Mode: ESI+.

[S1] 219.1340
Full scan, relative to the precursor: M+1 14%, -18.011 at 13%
74.0601 100 C3H8NO+
86.0963 87 C5H12N+
60.0444 56 C2H6NO+
72.0808 55 C4H10N+
-> Likely formula C9H18N2O4 ([M+H]+, ion C9H19N2O4+). Class: Carboxylic acids and derivatives. tR 15.1 min. Energy setting: 50.
Structure candidates for C9H18N2O4 [M+H]+, most likely first: Serylleucine, CC(C)CC(NC(=O)C(N)CO)C(=O)O 10%; valylthreonine, CC(C)C(N)C(=O)NC(C(=O)O)C(C)O 4%; not listed 86%

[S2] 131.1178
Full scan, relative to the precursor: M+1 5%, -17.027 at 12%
85.0840 100
86.0963 80 C5H12N+
69.0698 49 C5H9+
114.0915 35 C6H12NO+
46.0288 23 CH4NO+
103.0546 23
131.1177 19 precursor
72.0808 18 C4H10N+
58.0288 17 C2H4NO+
84.0806 16 C5H10N+
109.9142 8
-> Likely formula C6H14N2O ([M+H]+, ion C6H15N2O+). Class: Carboxylic acids and derivatives. tR 15.1 min. Energy setting: 50.
Structure candidates for C6H14N2O [M+H]+, most likely first: N-(5-aminopentyl)formamide, NCCCCCNC=O 45%; not listed 55%

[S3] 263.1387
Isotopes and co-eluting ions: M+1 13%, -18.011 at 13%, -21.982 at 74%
70.0651 100 C4H8N+
84.0807 4 C5H10N+
86.0967 4 C5H12N+
57.0207 3
-> Likely formula C14H18N2O3 ([M+H]+, ion C14H19N2O3+). tR 15.1 min. Energy setting: 50.

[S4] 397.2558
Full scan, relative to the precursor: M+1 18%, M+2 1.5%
110.0713 100 C5H8N3+
156.0768 92 C6H10N3O2+
84.0807 55 C5H10N+
129.1022 38 C6H13N2O+
86.0964 13 C5H12N+
95.0604 6 C5H7N2+
231.1239 6
284.1723 5 C12H22N5O3+
83.0606 4 C4H7N2+
269.1608 3
-> [M+H]+ of C18H32N6O4; a weak lead is CC(C)CC(NC(=O)C(Cc1cnc[nH]1)NC(=O)C(N)CCCCN)C(=O)O or something close to it. Class: Polypeptides. tR 15.1 min. Energy setting: 50.

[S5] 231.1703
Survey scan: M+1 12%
72.0807 100 C4H10N+
86.0964 85 C5H12N+
55.0542 15 C4H7+
70.0651 9 C4H8N+
69.0699 8 C5H9+
-> [M+H]+ of C11H22N2O3; a weak lead is ValylIsoleucine, CCC(C)C(NC(=O)C(N)C(C)C)C(=O)O or something close to it. Class: Carboxylic acids and derivatives. tR 15.1 min. Energy setting: 50.

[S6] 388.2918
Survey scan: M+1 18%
84.0807 100 C5H10N+
129.1023 49 C6H13N2O+
130.0862 8 C6H12NO2+
86.0963 8 C5H12N+
147.1125 8 C6H15N2O2+
197.1653 4
101.1077 4
260.1980 3
-> Likely formula C18H37N5O4 ([M+H]+, ion C18H38N5O4+). tR 15.1 min. Energy setting: 50.
Structure candidates for C18H37N5O4 [M+H]+, most likely first: lysylleucyllysine, CC(C)CC(NC(=O)C(N)CCCCN)C(=O)NC(CCCCN)C(=O)O 13%; leucyllysyllysine, CC(C)CC(N)C(=O)NC(CCCCN)C(=O)NC(CCCCN)C(=O)O 4%; lysylisoleucyllysine, CCC(C)C(NC(=O)C(N)CCCCN)C(=O)NC(CCCCN)C(=O)O 4%; not listed 79%

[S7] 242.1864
225.1601 100 C12H21N2O2+
84.0810 78 C5H10N+
196.0599 61
86.0966 55 C5H12N+
141.1026 51 C7H13N2O+
242.1853 44 precursor
113.1072 30 C6H13N2+
197.1653 29 C11H21N2O+
85.0398 26 C3H5N2O+
112.0760 26 C6H10NO+
152.1434 21 C10H18N+
129.1026 20 C6H13N2O+
113.0347 18 C4H5N2O2+
-> Likely formula C12H23N3O2 ([M+H]+, ion C12H24N3O2+). tR 15.1 min. Energy setting: 50.
Structure candidates for C12H23N3O2 [M+H]+, most likely first: 3-(4-aminobutyl)-6-(2-methylpropyl)piperazine-2,5-dione, CC(C)CC1NC(=O)C(CCCCN)NC1=O 34%; 3-(4-aminobutyl)-6-[(2S)-butan-2-yl]piperazine-2,5-dione, CCC(C)C1NC(=O)C(CCCCN)NC1=O (in silico) 12%; not listed 54%

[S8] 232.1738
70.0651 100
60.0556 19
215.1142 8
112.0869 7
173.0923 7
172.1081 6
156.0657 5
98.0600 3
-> Best ion formula, uncertain: C11H23N2O3+. What was isolated is the M+1 isotope of that ion. The spectrum may be mixed. tR 15.1 min. Energy setting: 50.

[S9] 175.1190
70.0650 100 C4H8N+
60.0556 40
84.0809 33 C5H10N+
112.0759 24
71.0686 21
72.0809 15 C4H10N+
116.0710 9 C5H10NO2+
130.0977 9 C5H12N3O+
46.9827 8
155.0581 8
-> [M+H]+ of C6H14N4O2, probably Arginine, NC(N)=NCCCC(N)C(=O)O. Class: Carboxylic acids and derivatives. The spectrum may be mixed. tR 15.1 min. Energy setting: 50.
Structure candidates for C6H14N4O2 [M+H]+, most likely first: Arginine, NC(N)=NCCCC(N)C(=O)O 73%; not listed 27%

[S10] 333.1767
84.0808 100 C5H10N+
91.0544 50 C7H7+
129.1024 23 C6H13N2O+
92.0580 18
58.0653 14 C3H8N+
241.2719 11
110.0716 9 C5H8N3+
211.2165 9
-> Likely formula C13H24N4O6 ([M+H]+, ion C13H25N4O6+). The spectrum may be mixed. tR 15.1 min. Energy setting: 50.

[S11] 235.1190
110.0711 100 C5H8N3+ histidine immonium
235.1190 86 precursor
70.0651 54 C4H8N+ pyrrolinium (proline/pyrrolidine immonium)
84.0808 45 C5H10N+
85.0842 28
82.0524 26
-> [M+H]+ of C11H14N4O2, probably Cyclo(his-pro), O=C1C(Cc2cnc[nH]2)N=C(O)C2CCCN12. Class: Carboxylic acids and derivatives. tR 15.1 min. Energy setting: 50.
Structure candidates for C11H14N4O2 [M+H]+, most likely first: Cyclo(his-pro), O=C1C(Cc2cnc[nH]2)N=C(O)C2CCCN12 88%; not listed 12%

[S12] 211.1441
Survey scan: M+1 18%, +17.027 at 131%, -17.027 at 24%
70.0651 100 C4H8N+
98.0601 97 C5H8NO+
72.0808 35 C4H10N+
211.1444 22 precursor
122.1626 16
-> Likely formula C11H18N2O2 ([M+H]+, ion C11H19N2O2+). Class: Carboxylic acids and derivatives. tR 15.1 min. Energy setting: 50.
Structure candidates for C11H18N2O2 [M+H]+, most likely first: Cyclo(proline-leucine), CC(C)CC1NC(=O)C2CCCN2C1=O 34%; not listed 66%

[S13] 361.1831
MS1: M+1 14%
70.0651 100 C4H8N+
361.1841 25 precursor
111.0486 17
267.7478 16
102.8791 14
-> Likely formula C13H24N6O6 ([M+H]+, ion C13H25N6O6+). This scan alone may not settle the call. tR 15.1 min. Energy setting: 50.

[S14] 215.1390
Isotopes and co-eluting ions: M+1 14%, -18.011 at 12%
70.0651 100 C4H8N+
-> [M+H]+ of C10H18N2O3; probably H-Pro-Val-OH, CC(C)C(NC(=O)C1CCCN1)C(=O)O or a near isomer. Class: Carboxylic acids and derivatives. tR 15.1 min. Energy setting: 50.
Structure candidates for C10H18N2O3 [M+H]+, most likely first: H-Pro-Val-OH, CC(C)C(NC(=O)C1CCCN1)C(=O)O 78%; not listed 22%

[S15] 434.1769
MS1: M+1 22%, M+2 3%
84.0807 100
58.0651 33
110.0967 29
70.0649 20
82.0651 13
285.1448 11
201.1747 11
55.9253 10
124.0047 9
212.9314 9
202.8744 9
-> Candidate ion formulas, none certain: C17H28N3O10+ (68% of fragment height). If right, neutral C17H27N3O10, [M+H]+. Under C17H28N3O10+: main product ions: 285.1448 C13H21N2O5+, 110.0967 C7H12N+, 84.0807 C5H10N+, 82.0651 C5H8N+, 70.0649 C4H8N+, 58.0651 C3H8N+. tR 15.1 min. Energy setting: 50.

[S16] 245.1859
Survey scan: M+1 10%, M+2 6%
86.0964 100 C5H12N+
70.0650 21 C4H8N+
120.0810 10 C8H10N+
69.0699 8 C5H9+
84.0809 6 C5H10N+
100.8685 4
98.9760 4
-> [M+H]+ of C12H24N2O3; a weak lead is H-Leu-Ile-OH, CCC(C)C(NC(=O)C(N)CC(C)C)C(=O)O or something close to it. Class: Carboxylic acids and derivatives. tR 15.1 min. Energy setting: 50.

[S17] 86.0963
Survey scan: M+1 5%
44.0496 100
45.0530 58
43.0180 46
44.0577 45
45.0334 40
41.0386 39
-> Ion formula C5H12N+; adduct and structure open. Some main peaks are unassigned, so the spectrum may be mixed. tR 15.1 min. Energy setting: 50.

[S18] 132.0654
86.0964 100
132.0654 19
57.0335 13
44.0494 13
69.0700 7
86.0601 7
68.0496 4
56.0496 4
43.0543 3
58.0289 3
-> Ion formula C5H10NO3+; adduct and structure open. Some main peaks are unassigned, so the spectrum may be mixed. The spectrum may be mixed. tR 15.1 min. Energy setting: 50.

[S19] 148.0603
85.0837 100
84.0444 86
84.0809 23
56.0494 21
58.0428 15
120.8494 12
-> Ion formula C5H10NO4+; adduct and structure open. Possibly formed in the source. The spectrum may be mixed. tR 15.1 min. Energy setting: 50.

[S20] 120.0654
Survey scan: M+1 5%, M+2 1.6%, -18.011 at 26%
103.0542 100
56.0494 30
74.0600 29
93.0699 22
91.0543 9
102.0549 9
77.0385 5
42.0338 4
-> Ion formula C4H10NO3+; adduct and structure open. tR 15.2 min. Energy setting: 50.

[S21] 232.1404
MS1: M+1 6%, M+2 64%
70.0651 100 C4H8N+
60.0556 16
72.0809 11 C4H10N+
232.1405 10 precursor
86.0966 9 C5H12N+
73.0841 6
112.0872 6 C5H10N3+
173.0921 6 C7H13N2O3+
87.1001 6
215.1138 5 C8H15N4O3+
172.1082 5 C7H14N3O2+
156.0652 3
-> [M+H]+ of C8H17N5O3; a weak lead is Arginylglycine, N=C(N)NCCCC(N)C(=O)NCC(=O)O or something close to it. Class: Carboxylic acids and derivatives. tR 15.2 min. Energy setting: 50.
Structure candidates for C8H17N5O3 [M+H]+, most likely first: Arginylglycine, N=C(N)NCCCC(N)C(=O)NCC(=O)O 63%; not listed 37%

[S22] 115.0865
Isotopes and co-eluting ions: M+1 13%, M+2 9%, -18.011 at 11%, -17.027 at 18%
70.0651 100 C4H8N+
115.0868 9 precursor
-> Likely formula C5H10N2O ([M+H]+, ion C5H11N2O+). Class: Carboxylic acids and derivatives. tR 15.2 min. Energy setting: 50.
Structure candidates for C5H10N2O [M+H]+, most likely first: prolinamide, NC(=O)C1CCCN1 17%; 3-aminopiperidin-2-one, NC1CCCNC1=O 3%; not listed 80%

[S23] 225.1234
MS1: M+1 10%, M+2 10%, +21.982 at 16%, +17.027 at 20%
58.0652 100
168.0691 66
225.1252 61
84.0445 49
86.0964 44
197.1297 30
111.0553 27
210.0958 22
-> Neutral losses: CO to 197.1297. By mass alone: 111.0553 C5H7N2O+, 86.0964 C5H12N+, 84.0445 C4H6NO+, 58.0652 C3H8N+. Commonly read as 86.0964 (leucine or isoleucine immonium), 84.0445 (glutamate or glutamine fragment), though other structures fit. tR 15.2 min. Energy setting: 50.

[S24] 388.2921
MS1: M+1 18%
84.0807 100 C5H10N+
129.1023 70 C6H13N2O+
86.0963 11 C5H12N+
130.0862 9 C6H12NO2+
147.1128 8 C6H15N2O2+
275.2083 5 C12H27N4O3+
-> Likely formula C18H37N5O4 ([M+H]+, ion C18H38N5O4+). tR 15.2 min. Energy setting: 50.
Structure candidates for C18H37N5O4 [M+H]+, most likely first: lysylleucyllysine, CC(C)CC(NC(=O)C(N)CCCCN)C(=O)NC(CCCCN)C(=O)O 13%; leucyllysyllysine, CC(C)CC(N)C(=O)NC(CCCCN)C(=O)NC(CCCCN)C(=O)O 4%; lysylisoleucyllysine, CCC(C)C(NC(=O)C(N)CCCCN)C(=O)NC(CCCCN)C(=O)O 4%; not listed 79%

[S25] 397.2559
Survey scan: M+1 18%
110.0713 100 C5H8N3+
156.0769 92 C6H10N3O2+
84.0808 66 C5H10N+
129.1023 27 C6H13N2O+
86.0963 9 C5H12N+
95.0606 6 C5H7N2+
269.1613 6 C12H21N4O3+
83.0605 4 C4H7N2+
197.1659 4
93.0447 3
-> [M+H]+ of C18H32N6O4; a weak lead is CC(C)CC(NC(=O)C(Cc1cnc[nH]1)NC(=O)C(N)CCCCN)C(=O)O or something close to it. Class: Polypeptides. tR 15.2 min. Energy setting: 50.

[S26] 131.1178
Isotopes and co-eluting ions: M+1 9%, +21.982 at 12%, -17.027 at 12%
85.0840 100
86.0965 95 C5H12N+
69.0698 46 C5H9+
103.0541 29
114.0916 27 C6H12NO+
46.0288 25 CH4NO+
58.0287 25 C2H4NO+
84.0808 21 C5H10N+
72.0808 18 C4H10N+
85.0780 15
131.1185 11 precursor
40.0394 9
47.9118 8
-> Likely formula C6H14N2O ([M+H]+, ion C6H15N2O+). Class: Carboxylic acids and derivatives. tR 15.2 min. Energy setting: 50.
Structure candidates for C6H14N2O [M+H]+, most likely first: N-(5-aminopentyl)formamide, NCCCCCNC=O 45%; not listed 55%

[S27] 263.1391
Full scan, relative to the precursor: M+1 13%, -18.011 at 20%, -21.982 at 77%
70.0651 100 C4H8N+
86.0960 5 C5H12N+
84.0804 4
100.9310 3
-> Likely formula C14H18N2O3 ([M+H]+, ion C14H19N2O3+). tR 15.2 min. Energy setting: 50.

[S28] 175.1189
70.0651 100 C4H8N+
84.0805 36 C5H10N+
60.0557 31
112.0759 23
116.0707 15 C5H10NO2+
72.0808 14 C4H10N+
71.0686 12
130.0978 11 C5H12N3O+
48.9297 7
49.9810 6
-> [M+H]+ of C6H14N4O2, probably Arginine, NC(N)=NCCCC(N)C(=O)O. Class: Carboxylic acids and derivatives. The spectrum may be mixed. tR 15.2 min. Energy setting: 50.
Structure candidates for C6H14N4O2 [M+H]+, most likely first: Arginine, NC(N)=NCCCC(N)C(=O)O 81%; not listed 19%

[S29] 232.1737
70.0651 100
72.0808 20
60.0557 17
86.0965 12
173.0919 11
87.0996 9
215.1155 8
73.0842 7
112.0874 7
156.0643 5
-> Likely formula C11H22N2O3 ([M+H]+, ion C11H23N2O3+). What was isolated is the M+1 isotope of that ion. The spectrum may be mixed. tR 15.2 min. Energy setting: 50.

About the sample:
Sample origin: Escherichia coli
Acquired on: Thermo Orbitrap Exploris 240
Material: culture supernatant
Time: 4 h
Strain: clinical isolate
Dose: 4x MIC
Title: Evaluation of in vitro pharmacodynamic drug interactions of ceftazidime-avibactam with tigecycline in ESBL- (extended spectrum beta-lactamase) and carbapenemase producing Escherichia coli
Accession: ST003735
